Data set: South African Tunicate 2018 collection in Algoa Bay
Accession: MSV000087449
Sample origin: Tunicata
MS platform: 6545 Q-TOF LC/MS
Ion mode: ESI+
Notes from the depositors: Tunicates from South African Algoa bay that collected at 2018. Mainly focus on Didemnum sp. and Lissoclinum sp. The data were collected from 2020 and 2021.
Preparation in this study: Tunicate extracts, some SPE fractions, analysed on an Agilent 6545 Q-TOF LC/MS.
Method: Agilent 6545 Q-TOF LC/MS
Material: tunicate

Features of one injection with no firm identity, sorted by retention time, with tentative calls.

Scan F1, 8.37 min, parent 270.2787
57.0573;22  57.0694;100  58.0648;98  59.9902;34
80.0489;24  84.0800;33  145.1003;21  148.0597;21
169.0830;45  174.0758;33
Ion formula probably C17H36NO+.

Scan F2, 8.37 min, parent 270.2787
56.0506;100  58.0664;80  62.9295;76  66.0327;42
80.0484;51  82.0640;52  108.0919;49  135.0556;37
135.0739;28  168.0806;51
Composition C17H36NO+; not identified further. A better scan would help confirm this.

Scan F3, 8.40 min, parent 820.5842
86.0971;8(C5H12N+)  87.0996;6  184.0733;100(C5H15NO4P+)  185.0789;6
637.5170;14  641.5125;5  761.4612;6  761.5074;5(C44H74O8P+ (C3H9N lost))
763.0372;4  820.5809;70(C47H83NO8P+ (precursor))
Ion formula probably C47H83NO8P+.

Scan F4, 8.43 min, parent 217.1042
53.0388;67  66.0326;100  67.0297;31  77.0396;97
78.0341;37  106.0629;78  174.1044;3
Small ions: 53.0388 C4H5+.

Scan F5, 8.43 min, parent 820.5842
177.1325;6  184.0730;100(C5H15NO4P+)  185.0744;17  283.2601;5
637.4789;6  761.5074;10(C44H74O8P+ (C3H9N lost))  762.5060;14(C43H73NO8P+ (C4H10 lost))  804.5494;5(C46H79NO8P+ (CH4 lost))
807.3724;6  820.5828;93(C47H83NO8P+ (precursor))
Ion formula probably C47H83NO8P+.

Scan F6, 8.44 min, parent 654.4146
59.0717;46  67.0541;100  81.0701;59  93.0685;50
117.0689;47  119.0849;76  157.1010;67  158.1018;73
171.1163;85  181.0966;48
Small ions: 171.1163 C13H15+, 157.1010 C12H13+, 119.0849 C9H11+, 117.0689 C9H9+, 81.0701 C6H9+, 67.0541 C5H7+.

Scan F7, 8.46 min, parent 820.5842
145.0983;4  184.0728;100(C5H15NO4P+)  185.0759;9  186.0765;3
637.5214;6  761.5054;9  762.5112;3  763.4363;2
779.8770;2  820.5818;83(C47H83NO8P+ (precursor))
Ion formula probably C47H83NO8P+.

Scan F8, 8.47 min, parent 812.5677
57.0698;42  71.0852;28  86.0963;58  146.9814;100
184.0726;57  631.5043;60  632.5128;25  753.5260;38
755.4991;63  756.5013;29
Small ions: 86.0963 C5H12N+, 71.0852 C5H11+, 57.0698 C4H9+.

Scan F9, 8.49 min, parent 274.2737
55.0539;20(C4H7+)  71.0854;7(C5H11+)  76.9969;9  88.0759;24(C4H10NO+)
102.0903;5  106.0857;9(C4H12NO2+)  167.0896;11  177.0773;12
217.1438;8  274.2738;100(C16H36NO2+ (precursor))
C16H36NO2+; most likely C16H35NO2 as [M+H]+. No structure assigned. (p = 0.87).
Structure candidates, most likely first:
- Lauryldiethanolamine, CCCCCCCCCCCCN(CCO)CCO as [M+H]+ 44%
- Palmitic acid, CCCCCCCCCCCCCCCC(=O)O as [M+NH4]+ 38%
- not listed 18%

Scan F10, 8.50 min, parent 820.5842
59.0730;4  98.9844;4  184.0731;100(C5H15NO4P+)  185.0743;3
637.5092;4  754.5282;4  761.5081;7(C44H74O8P+ (C3H9N lost))  764.4969;3
805.5615;5  820.5828;87(C47H83NO8P+ (precursor))
Ion formula probably C47H83NO8P+.

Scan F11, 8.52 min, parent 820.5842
81.0697;2  86.0941;2  184.0729;100(C5H15NO4P+)  185.0762;7
271.2395;2  637.5143;3  761.5112;4(C44H74O8P+ (C3H9N lost))  762.5151;3
804.5453;3  820.5828;58(C47H83NO8P+ (precursor))
Ion formula probably C47H83NO8P+.

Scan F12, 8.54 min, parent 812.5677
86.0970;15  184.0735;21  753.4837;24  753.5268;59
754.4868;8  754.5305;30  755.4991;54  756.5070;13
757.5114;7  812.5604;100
Neutral losses: C4H8 to 756.5070. Small ions: 86.0970 C5H12N+.

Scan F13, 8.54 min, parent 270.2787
57.0335;14(C3H5O+)  58.0663;8  68.0487;9(C4H6N+)  71.0858;21(C5H11+)
84.0808;23(C5H10N+)  102.0908;14(C5H12NO+)  158.1884;13  212.2365;7(C14H30N+ (C3H6O lost))
256.1049;6  270.2784;100(C17H36NO+ (precursor))
C17H36NO+; most likely C17H35NO as [M+H]+. No structure assigned. (p = 0.87).
Structure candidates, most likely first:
- 4-tridecylmorpholine, CCCCCCCCCCCCCN1CCOCC1 as [M+H]+ 17%
- dodecyl-dimethyl-(oxiran-2-ylmethyl)azanium, CCCCCCCCCCCC[N+](C)(C)CC1CO1 as [M]+ 4%
- not listed 79%

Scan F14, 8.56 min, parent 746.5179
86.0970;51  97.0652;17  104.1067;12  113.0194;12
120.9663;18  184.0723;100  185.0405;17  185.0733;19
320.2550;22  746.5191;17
Small ions: 104.1067 C5H14NO+, 97.0652 C6H9O+, 86.0970 C5H12N+.

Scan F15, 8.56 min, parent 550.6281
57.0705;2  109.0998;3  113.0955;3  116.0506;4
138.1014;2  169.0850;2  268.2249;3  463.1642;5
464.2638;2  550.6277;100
Ion formula probably C38H80N+.

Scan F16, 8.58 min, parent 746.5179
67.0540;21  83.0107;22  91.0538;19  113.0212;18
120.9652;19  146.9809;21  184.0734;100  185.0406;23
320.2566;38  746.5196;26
Small ions: 91.0538 C7H7+, 67.0540 C5H7+. Possible markers: 91.0538 (benzyl or tropylium).

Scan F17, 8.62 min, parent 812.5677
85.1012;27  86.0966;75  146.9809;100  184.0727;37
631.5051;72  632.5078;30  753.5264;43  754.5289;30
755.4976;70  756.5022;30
Small ions: 86.0966 C5H12N+, 85.1012 C6H13+.

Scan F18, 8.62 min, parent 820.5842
86.0971;7(C5H12N+)  184.0361;3  184.0732;100(C5H15NO4P+)  185.0774;18
637.5173;3  638.5215;3  753.5829;4  763.5150;4
765.5030;3  820.5833;82(C47H83NO8P+ (precursor))
Ion formula probably C47H83NO8P+.

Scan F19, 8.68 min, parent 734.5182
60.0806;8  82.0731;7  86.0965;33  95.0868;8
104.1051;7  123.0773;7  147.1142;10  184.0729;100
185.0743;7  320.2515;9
Small ions: 86.0965 C5H12N+, 60.0806 C3H10N+.

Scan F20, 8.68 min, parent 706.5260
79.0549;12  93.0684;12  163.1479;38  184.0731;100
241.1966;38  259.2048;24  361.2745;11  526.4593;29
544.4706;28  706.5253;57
Neutral losses: C6H10O5 to 544.4706. Small ions: 163.1479 C12H19+, 79.0549 C6H7+.

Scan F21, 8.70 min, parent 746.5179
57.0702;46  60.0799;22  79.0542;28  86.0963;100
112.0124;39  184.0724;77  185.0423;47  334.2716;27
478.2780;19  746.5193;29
Tentative formulas, best first: C41H73NNaO9+, score 0.21. Small ions: 86.0963 C5H12N+, 79.0542 C6H7+, 60.0799 C3H10N+, 57.0702 C4H9+.

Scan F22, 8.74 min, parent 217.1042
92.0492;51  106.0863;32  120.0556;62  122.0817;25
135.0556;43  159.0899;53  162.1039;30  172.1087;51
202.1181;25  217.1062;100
Small ions: 92.0492 C6H6N+.

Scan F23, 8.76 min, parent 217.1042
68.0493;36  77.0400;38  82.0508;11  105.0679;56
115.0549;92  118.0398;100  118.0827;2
Small ions: 115.0549 C9H7+, 68.0493 C4H6N+.

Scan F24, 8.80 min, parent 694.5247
243.2100;100(C18H27+)  260.2364;48(C18H30N+)  261.2379;12  272.2578;19(C16H34NO2+)
368.3161;32(C22H42NO3+)  514.4622;33(C34H60NO2+)  515.4654;20(C31H63O5+)  516.4775;18(C34H62NO2+)
532.4684;14  694.5240;88(C40H72NO8+ (precursor))
Tentatively the lipid HexCer 34:3;O3 (C40H73NO9, [M+H-H2O]+). (p = 0.85)

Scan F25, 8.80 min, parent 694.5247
60.0441;30(C2H6NO+)  67.0543;44(C5H7+)  81.0695;31(C6H9+)  82.0649;32(C5H8N+)
95.0847;28(C7H11+)  109.1003;44(C8H13+)  243.2099;53(C18H27+)  260.2375;100(C18H30N+)
261.2413;33  278.2472;44(C18H32NO+)
Probably HexCer 34:4;O2, C40H71NO8, as [M+H]+. (p = 0.87)

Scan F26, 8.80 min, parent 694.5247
57.0704;37(C4H9+)  67.0538;100(C5H7+)  79.0541;63(C6H7+)  81.0700;66(C6H9+)
93.0688;39  95.0844;73  117.0683;41  133.1000;47
159.1151;36  260.2385;93(C18H30N+)
Tentatively the lipid HexCer 34:3;O3 (C40H73NO9, [M+H-H2O]+). A better scan would help confirm this. (p = 0.81)

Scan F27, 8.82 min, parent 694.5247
60.0440;53  67.0534;56(C5H7+)  81.0695;35(C6H9+)  85.0279;45(C4H5O2+)
94.0663;34  95.0842;61  97.0285;36(C5H5O2+)  260.2372;100(C18H30N+)
261.2415;53(C15H33O3+)  278.2453;34
Ion formula probably C40H72NO8+. (p = 0.54)

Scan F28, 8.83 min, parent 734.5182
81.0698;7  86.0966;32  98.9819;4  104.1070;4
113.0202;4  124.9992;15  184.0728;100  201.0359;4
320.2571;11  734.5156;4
Small ions: 86.0966 C5H12N+, 81.0698 C6H9+.

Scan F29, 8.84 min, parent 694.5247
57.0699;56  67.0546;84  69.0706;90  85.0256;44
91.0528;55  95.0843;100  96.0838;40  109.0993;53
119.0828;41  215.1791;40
Composition C40H72NO8+; not identified further. A better scan would help confirm this.

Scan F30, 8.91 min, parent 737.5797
97.0643;3  98.9842;2  184.0730;100(C5H15NO4P+)  185.0747;7
361.2759;7  362.2739;2  364.2655;2  378.2767;3
464.3152;2  737.5806;23(C39H82N2O8P+ (precursor))
Ion formula probably C39H82N2O8P+. (p = 0.82)

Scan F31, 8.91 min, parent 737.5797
60.0809;12(C3H10N+)  67.0541;10(C5H7+)  69.0689;5(C5H9+)  71.0733;5
86.0964;50(C5H12N+)  98.9834;5(H4O4P+)  104.1058;10  124.9997;16(C2H6O4P+)
184.0727;100(C5H15NO4P+)  185.0755;14
Probably PC 31:0, C39H78NO8P, as [M+NH4]+. (p = 0.71)

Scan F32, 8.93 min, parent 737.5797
57.0691;2  104.1055;3  171.0990;2  184.0726;100(C5H15NO4P+)
185.0754;4  186.0777;3  361.2708;11(C18H37N2O5+)  364.2611;3
378.2802;2  737.5788;25(C39H82N2O8P+ (precursor))
Ion formula probably C39H82N2O8P+. Class: Glycerophospholipids. (p = 0.72)

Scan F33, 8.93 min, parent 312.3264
55.0552;37  57.0701;89(C4H9+)  72.0438;100(C3H6NO+)  85.0636;20
87.0674;43  118.0747;16  120.0778;24  197.1314;33
226.1301;26  244.1798;25
Ion formula probably C20H42NO+. (p = 0.74)

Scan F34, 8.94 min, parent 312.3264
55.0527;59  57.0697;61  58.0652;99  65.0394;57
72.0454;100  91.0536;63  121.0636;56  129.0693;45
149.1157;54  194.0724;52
Ion formula probably C20H42NO+. A better scan would help confirm this.
